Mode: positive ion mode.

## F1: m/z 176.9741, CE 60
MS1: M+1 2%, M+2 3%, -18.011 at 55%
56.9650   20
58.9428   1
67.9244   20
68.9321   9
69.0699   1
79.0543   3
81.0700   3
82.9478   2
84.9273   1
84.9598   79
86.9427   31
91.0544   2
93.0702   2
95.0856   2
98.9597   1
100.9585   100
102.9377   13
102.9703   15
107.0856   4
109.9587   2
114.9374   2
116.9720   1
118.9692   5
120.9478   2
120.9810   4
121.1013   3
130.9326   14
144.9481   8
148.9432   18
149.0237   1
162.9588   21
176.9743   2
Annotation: Likely inorganic or metal-containing ion. (p = 0.80). RT = 641 s

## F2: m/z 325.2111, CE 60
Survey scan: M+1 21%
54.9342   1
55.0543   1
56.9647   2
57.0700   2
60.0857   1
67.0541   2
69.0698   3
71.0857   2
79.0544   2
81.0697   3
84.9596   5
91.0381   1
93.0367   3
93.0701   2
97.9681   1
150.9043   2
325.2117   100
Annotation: Small ions: 93.0701 C7H9+, 81.0697 C6H9+, 79.0544 C6H7+, 71.0857 C5H11+, 69.0698 C5H9+, 67.0541 C5H7+, 57.0700 C4H9+, 55.0543 C4H7+. Formula: undetermined. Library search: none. RT = 648 s

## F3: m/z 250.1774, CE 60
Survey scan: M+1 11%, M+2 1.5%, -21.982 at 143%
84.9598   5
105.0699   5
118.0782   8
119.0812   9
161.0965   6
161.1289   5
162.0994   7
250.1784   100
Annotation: The ion is C13H25NNaO2+. This ion alone may not settle the call. RT = 652 s

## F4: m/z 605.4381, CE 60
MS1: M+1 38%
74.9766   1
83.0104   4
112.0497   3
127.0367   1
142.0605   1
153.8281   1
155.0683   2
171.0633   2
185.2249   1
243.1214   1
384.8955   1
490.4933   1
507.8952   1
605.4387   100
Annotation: Formula candidates: C34H62NaO7+, score 0.53. If right, neutral C34H62O7, [M+Na]+. If C34H62NaO7+: peaks explained: 243.1214 C10H20NaO5+, 171.0633 C6H12NaO4+, 155.0683 C6H12NaO3+, 127.0367 C4H8NaO3+, 83.0104 C2H4NaO2+. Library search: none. RT = 667 s

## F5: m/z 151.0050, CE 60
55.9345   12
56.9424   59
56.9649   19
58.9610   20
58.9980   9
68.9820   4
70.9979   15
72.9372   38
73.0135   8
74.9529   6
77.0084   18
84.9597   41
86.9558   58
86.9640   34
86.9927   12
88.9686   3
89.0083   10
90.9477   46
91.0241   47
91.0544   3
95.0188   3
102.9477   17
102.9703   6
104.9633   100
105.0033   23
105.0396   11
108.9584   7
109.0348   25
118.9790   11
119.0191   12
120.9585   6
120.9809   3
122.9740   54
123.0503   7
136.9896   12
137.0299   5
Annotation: Likely inorganic or metal-containing ion. (p = 0.80) The spectrum may be mixed. RT = 674 s

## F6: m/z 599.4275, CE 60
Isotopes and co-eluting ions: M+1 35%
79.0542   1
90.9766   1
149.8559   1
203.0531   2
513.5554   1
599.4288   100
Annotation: [M+Na]+ of C35H60O6; a weak lead is Daucosterol, CCC(CCC(C)C1CCC2C3CC=C4CC(OC5OC(CO)C(O)C(O)C5O)CCC4(C)C3CCC12C)C(C)C or something close to it. RT = 706 s

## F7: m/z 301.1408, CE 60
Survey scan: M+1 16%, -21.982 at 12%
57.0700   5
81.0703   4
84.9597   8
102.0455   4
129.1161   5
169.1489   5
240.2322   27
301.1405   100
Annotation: Small ions: 81.0703 C6H9+, 57.0700 C4H9+. Formula: undetermined. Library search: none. RT = 710 s

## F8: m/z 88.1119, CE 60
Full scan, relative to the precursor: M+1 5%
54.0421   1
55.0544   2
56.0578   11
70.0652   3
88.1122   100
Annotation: Best ion formula, uncertain: C5H14N+. RT = 713 s

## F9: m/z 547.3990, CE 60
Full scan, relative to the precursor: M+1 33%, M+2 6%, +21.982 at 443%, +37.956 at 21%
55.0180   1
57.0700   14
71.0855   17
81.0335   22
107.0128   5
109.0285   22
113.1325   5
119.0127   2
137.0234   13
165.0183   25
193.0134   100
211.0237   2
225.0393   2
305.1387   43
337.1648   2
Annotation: C33H55O6+; most likely C33H54O6 as [M+H]+. No structure assigned. Class: Benzene and substituted derivatives. (p = 0.99). RT = 720 s.
Annotated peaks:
  57.0700: C4H9+
  71.0855: C5H11+
  81.0335: C5H5O+
  109.0285: C6H5O2+
  113.1325: C8H17+
  137.0234: C7H5O3+
  165.0183: C8H5O4+
  193.0134: C9H5O5+
  305.1387: C17H21O5+
Structure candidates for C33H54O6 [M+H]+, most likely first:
  29% Tris(2-ethylhexyl)trimellitate, CCCCC(CC)COC(=O)c1ccc(C(=O)OCC(CC)CCCC)c(C(=O)OCC(CC)CCCC)c1
  29% trioctyl benzene-1,2,4-tricarboxylate, CCCCCCCCOC(=O)c1ccc(C(=O)OCCCCCCCC)c(C(=O)OCCCCCCCC)c1
  9% tris(6-methylheptyl) benzene-1,2,4-tricarboxylate, CC(C)CCCCCOC(=O)c1ccc(C(=O)OCCCCCC(C)C)c(C(=O)OCCCCCC(C)C)c1
  3% tris(3-ethyl-2-methylpentyl) benzene-1,2,4-tricarboxylate, CCC(CC)C(C)COC(=O)c1ccc(C(=O)OCC(C)C(CC)CC)c(C(=O)OCC(C)C(CC)CC)c1
  30% none of these

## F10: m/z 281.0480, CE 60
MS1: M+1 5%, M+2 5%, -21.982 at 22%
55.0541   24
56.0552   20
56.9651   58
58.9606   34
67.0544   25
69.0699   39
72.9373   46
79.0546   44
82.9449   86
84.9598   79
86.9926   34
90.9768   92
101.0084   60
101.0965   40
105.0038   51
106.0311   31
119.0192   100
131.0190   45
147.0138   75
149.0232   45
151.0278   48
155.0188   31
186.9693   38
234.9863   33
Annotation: Small ions: 79.0546 C6H7+, 69.0699 C5H9+, 67.0544 C5H7+, 55.0541 C4H7+. Formula: undetermined. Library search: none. RT = 732 s

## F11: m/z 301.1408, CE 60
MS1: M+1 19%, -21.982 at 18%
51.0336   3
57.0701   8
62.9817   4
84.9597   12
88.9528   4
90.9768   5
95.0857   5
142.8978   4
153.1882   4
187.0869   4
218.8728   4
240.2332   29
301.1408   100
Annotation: Small ions: 95.0857 C7H11+, 57.0701 C4H9+. Formula: undetermined. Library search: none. RT = 736 s

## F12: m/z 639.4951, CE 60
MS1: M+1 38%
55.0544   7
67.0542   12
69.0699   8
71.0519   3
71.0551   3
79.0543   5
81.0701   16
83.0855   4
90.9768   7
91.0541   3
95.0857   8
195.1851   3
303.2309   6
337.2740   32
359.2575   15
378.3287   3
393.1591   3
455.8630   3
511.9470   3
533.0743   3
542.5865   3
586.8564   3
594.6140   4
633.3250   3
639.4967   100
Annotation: Small ions: 95.0857 C7H11+, 91.0541 C7H7+, 83.0855 C6H11+, 81.0701 C6H9+, 79.0543 C6H7+, 69.0699 C5H9+, 67.0542 C5H7+, 55.0544 C4H7+. Formula candidates: C39H68NaO5+, score 0.11. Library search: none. RT = 744 s

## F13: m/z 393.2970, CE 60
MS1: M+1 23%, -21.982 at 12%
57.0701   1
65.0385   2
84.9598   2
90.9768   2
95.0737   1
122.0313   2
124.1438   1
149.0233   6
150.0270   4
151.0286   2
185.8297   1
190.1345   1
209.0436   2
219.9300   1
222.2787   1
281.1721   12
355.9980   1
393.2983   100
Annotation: Best ion formula, uncertain: C22H42NaO4+. This spectrum alone may not be enough to confirm it. RT = 778 s

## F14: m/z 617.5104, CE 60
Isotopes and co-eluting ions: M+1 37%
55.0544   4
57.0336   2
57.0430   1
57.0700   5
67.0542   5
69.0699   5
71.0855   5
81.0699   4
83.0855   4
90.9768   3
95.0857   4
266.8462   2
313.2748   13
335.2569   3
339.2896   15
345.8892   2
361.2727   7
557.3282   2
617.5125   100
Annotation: Best ion formula, uncertain: C37H70NaO5+. RT = 785 s.
Annotated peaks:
  55.0544: C4H7+
  57.0336: C3H5O+
  57.0700: C4H9+
  67.0542: C5H7+
  69.0699: C5H9+
  71.0855: C5H11+
  81.0699: C6H9+
  83.0855: C6H11+
  95.0857: C7H11+
  313.2748: C19H37O3+
  339.2896: C21H39O3+
  617.5125: precursor

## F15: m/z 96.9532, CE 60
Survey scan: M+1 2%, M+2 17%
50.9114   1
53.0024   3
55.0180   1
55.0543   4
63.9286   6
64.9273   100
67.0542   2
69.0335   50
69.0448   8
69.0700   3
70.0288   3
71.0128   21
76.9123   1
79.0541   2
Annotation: Losses from the precursor: CH4O to 64.9273. Formula: undetermined. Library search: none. RT = 799 s

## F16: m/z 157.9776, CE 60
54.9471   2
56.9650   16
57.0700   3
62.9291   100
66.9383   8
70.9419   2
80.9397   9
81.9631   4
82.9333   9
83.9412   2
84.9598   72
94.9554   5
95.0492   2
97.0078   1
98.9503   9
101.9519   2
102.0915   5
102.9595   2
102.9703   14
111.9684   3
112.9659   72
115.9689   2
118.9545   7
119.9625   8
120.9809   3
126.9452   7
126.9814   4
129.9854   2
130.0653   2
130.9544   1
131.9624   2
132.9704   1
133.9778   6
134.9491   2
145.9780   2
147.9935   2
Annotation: Likely inorganic or metal-containing ion. (p = 0.80) The spectrum may be mixed. RT = 803 s

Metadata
Mass spectrometer: Thermo Q Exactive Orbitrap
Preparation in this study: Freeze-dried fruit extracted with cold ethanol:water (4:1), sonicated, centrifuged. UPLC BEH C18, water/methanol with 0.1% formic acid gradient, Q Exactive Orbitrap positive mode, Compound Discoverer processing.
Method: positive mode, data-dependent top5 MS2
Run type: pooled QC
Run details: chromatography: Reversed phase; ACQUITY UPLC BEH C18 (100 x 2.1mm,1.7um); material: Plant
Data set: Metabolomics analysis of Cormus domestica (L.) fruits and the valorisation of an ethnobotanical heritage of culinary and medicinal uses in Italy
